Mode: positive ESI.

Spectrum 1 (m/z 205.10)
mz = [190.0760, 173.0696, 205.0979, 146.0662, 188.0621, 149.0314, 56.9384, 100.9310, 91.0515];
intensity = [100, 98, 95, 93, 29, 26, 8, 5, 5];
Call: Likely inorganic or metal-containing ion. A better scan would help confirm this. Retention time: 2.8 min.

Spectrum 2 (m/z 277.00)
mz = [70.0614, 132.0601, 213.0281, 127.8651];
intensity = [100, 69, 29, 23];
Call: Likely inorganic or metal-containing ion. A better scan would help confirm this. Retention time: 2.8 min.

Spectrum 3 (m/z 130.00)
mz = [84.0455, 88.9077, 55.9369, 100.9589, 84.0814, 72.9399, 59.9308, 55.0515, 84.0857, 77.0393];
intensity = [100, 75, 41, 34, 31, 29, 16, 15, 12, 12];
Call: Likely inorganic or metal-containing ion. A better scan would help confirm this. Retention time: 2.8 min.

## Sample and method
Species: Mus musculus
Instrument: ABI Sciex 5600 TripleTOF
Run details: treatment: none (chow diet); material: serum; genotype: Ahr knockout (Ahr-/-); chromatography: Reversed phase; ACQUITY UPLC BEH C18 (100 x 2.1mm,1.7um)
Project: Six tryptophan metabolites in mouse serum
